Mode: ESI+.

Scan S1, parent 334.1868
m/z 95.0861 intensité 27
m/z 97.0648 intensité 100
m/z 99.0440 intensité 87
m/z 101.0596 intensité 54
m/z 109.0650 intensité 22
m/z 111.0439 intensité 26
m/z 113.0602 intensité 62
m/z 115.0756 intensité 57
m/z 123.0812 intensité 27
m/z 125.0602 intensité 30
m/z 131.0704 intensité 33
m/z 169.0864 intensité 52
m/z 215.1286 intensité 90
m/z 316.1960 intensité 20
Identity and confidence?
Ion formula probably C15H28NO7+. This spectrum alone may not be enough to confirm it. tR 9.8 min.
Assigned peaks: 215.1286 C11H19O4+ (loss of C4H9NO3) | 169.0864 C9H13O3+ (loss of C6H15NO4) | 131.0704 C6H11O3+ | 125.0602 C7H9O2+ | 123.0812 C8H11O+ | 115.0756 C6H11O2+ | 113.0602 C6H9O2+ | 111.0439 C6H7O2+ | 109.0650 C7H9O+ | 101.0596 C5H9O2+ | 99.0440 C5H7O2+ | 97.0648 C6H9O+ | 95.0861 C7H11+

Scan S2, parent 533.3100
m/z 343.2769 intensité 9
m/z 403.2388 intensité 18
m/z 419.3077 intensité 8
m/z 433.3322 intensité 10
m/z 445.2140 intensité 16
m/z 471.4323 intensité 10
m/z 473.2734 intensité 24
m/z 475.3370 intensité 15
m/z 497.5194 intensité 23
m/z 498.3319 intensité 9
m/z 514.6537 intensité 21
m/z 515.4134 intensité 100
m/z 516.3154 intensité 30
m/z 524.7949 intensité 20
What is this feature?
Ion formula probably C30H45O8+. This scan alone may not settle the call. Much of the strong signal is not assigned to this ion. tR 9.8 min.

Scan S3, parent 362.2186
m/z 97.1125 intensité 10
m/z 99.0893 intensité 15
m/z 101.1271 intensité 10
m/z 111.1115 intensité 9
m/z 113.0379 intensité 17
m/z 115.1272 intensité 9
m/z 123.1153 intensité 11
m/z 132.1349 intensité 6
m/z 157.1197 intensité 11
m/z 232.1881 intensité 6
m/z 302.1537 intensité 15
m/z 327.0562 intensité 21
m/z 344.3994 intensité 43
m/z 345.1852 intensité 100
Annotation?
Ion formula probably C17H32NO7+. This scan alone may not settle the call. tR 9.7 min.

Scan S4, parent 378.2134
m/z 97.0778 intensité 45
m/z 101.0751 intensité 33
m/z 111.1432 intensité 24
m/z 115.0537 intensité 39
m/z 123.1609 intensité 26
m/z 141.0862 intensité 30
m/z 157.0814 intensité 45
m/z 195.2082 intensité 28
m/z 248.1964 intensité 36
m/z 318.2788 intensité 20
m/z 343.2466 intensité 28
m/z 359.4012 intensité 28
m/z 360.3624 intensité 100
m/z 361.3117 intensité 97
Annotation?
Ion formula probably C17H32NO8+. This scan alone may not settle the call. tR 9.6 min.

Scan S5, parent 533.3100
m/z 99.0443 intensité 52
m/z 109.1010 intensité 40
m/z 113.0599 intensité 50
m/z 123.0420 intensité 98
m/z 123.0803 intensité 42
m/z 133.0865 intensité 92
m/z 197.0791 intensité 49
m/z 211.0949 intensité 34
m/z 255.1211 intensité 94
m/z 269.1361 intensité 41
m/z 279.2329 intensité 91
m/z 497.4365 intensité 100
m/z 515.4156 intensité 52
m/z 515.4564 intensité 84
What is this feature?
Ion formula probably C28H46NaO8+. tR 9.7 min.
Assigned peaks: 279.2329 C18H31O2+ | 269.1361 C12H22NaO5+ | 255.1211 C11H20NaO5+ | 211.0949 C9H16NaO4+ | 197.0791 C8H14NaO4+ | 123.0803 C8H11O+ | 123.0420 C5H8NaO2+ | 113.0599 C6H9O2+ | 109.1010 C8H13+ | 99.0443 C5H7O2+

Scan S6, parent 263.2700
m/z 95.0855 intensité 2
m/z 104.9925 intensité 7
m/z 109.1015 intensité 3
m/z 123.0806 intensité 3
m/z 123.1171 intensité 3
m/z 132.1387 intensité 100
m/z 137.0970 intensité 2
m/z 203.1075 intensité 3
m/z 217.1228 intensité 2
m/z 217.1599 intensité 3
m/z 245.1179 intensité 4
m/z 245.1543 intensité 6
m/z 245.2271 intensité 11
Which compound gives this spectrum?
Ion formula probably C14H35N2O2+. tR 9.7 min.
Assigned peaks: 132.1387 C7H18NO+ (loss of C7H17NO)

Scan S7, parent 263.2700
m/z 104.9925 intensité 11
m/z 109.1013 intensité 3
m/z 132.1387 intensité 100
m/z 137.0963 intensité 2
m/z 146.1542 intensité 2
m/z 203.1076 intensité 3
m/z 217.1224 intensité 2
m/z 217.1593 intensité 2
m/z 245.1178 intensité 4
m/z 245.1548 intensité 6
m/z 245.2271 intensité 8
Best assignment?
Ion formula probably C14H35N2O2+. tR 9.9 min.
Assigned peaks: 132.1387 C7H18NO+ (loss of C7H17NO)

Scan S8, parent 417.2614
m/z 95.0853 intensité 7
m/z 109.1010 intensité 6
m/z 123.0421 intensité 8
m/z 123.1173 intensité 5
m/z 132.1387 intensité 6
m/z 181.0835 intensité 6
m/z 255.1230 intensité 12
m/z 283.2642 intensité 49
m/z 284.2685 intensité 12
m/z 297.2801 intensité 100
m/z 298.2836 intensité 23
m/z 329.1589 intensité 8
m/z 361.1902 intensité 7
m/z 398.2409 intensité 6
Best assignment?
Low-mass fragments fit 132.1387 C7H18NO+, 123.1173 C9H15+, 109.1010 C8H13+, 95.0853 C7H11+. Ranked ion formulas (unconfirmed): C23H38NaO5+, score 0.28. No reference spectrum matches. tR 9.8 min.

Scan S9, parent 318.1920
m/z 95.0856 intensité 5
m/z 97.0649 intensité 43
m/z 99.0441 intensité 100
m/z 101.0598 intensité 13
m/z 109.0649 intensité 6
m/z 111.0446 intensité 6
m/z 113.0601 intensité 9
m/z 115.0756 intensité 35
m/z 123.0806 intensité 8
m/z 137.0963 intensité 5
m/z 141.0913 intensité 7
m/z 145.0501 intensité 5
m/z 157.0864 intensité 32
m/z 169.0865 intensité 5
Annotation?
C15H28NO6+; most likely C15H24O6 as [M+NH4]+. No structure assigned. tR 9.7 min.
Structure candidates for C15H24O6 [M+NH4]+, most likely first: CC=COC1C(C2COC(C)(C)O2)OC2OC(C)(C)OC21, p=11% | none of these, p=89%
Assigned peaks: 169.0865 C9H13O3+ (loss of C6H15NO3) | 157.0864 C8H13O3+ (loss of C7H15NO3) | 145.0501 C6H9O4+ (loss of C9H19NO2) | 141.0913 C8H13O2+ (loss of C7H15NO4) | 137.0963 C9H13O+ (loss of C6H15NO5) | 123.0806 C8H11O+ (loss of C7H17NO5) | 115.0756 C6H11O2+ | 113.0601 C6H9O2+ | 111.0446 C6H7O2+ | 109.0649 C7H9O+ | 101.0598 C5H9O2+ | 99.0441 C5H7O2+ | 97.0649 C6H9O+ | 95.0856 C7H11+

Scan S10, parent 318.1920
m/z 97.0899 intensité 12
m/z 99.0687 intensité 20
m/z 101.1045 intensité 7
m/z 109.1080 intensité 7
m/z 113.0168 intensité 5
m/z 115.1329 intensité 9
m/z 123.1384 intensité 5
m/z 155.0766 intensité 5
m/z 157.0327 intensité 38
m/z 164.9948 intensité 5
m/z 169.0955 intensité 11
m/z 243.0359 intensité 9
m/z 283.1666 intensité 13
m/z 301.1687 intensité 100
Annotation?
Ion formula C15H28NO6+; adduct and structure open. This scan alone may not settle the call. tR 9.9 min.

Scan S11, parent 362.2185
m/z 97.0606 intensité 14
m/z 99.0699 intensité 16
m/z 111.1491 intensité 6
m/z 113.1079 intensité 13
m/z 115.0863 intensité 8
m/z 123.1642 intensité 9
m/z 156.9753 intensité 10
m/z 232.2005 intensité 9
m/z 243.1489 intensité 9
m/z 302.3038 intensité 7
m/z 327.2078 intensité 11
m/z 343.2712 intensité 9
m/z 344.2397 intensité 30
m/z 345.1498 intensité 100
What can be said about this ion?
Ion formula C17H32NO7+; adduct and structure open. This scan alone may not settle the call. tR 10.0 min.

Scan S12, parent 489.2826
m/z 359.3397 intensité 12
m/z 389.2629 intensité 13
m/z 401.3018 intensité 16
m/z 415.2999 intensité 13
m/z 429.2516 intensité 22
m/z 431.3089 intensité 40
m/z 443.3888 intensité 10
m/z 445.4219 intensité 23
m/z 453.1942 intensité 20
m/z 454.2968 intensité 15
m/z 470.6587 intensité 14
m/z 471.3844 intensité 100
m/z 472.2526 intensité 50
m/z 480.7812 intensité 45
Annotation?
Ion formula probably C26H42NaO7+. This scan alone may not settle the call. tR 9.8 min.

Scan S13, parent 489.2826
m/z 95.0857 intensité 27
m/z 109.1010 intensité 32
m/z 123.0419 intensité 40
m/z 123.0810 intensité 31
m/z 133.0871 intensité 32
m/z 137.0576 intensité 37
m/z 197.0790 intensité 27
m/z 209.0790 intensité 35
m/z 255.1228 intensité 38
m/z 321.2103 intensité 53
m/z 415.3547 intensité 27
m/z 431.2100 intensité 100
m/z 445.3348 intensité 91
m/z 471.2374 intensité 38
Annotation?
Ion formula probably C26H42NaO7+. This scan alone may not settle the call. tR 9.8 min.

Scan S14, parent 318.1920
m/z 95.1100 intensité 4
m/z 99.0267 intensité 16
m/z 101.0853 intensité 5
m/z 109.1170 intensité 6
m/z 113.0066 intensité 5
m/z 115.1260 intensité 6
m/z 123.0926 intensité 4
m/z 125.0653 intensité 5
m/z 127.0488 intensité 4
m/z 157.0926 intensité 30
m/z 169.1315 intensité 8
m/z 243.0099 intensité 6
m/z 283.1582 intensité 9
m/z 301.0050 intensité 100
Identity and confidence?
Ion formula C15H28NO6+; adduct and structure open. This scan alone may not settle the call. Much of the strong signal is not assigned to this ion. tR 9.7 min.

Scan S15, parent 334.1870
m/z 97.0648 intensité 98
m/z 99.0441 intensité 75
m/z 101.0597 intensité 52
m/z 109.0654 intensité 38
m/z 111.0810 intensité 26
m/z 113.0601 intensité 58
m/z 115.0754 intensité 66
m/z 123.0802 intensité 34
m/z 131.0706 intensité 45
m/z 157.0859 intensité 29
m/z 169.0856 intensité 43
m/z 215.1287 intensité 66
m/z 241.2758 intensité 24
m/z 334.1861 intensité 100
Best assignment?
Ion formula probably C15H28NO7+. This spectrum alone may not be enough to confirm it. tR 9.6 min.
Assigned peaks: 334.1861 precursor | 215.1287 C11H19O4+ (loss of C4H9NO3) | 169.0856 C9H13O3+ (loss of C6H15NO4) | 157.0859 C8H13O3+ (loss of C7H15NO4) | 131.0706 C6H11O3+ | 123.0802 C8H11O+ | 115.0754 C6H11O2+ | 113.0601 C6H9O2+ | 111.0810 C7H11O+ | 109.0654 C7H9O+ | 101.0597 C5H9O2+ | 99.0441 C5H7O2+ | 97.0648 C6H9O+

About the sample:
Mass spectrometer: LTQ Velos ETD
Sample: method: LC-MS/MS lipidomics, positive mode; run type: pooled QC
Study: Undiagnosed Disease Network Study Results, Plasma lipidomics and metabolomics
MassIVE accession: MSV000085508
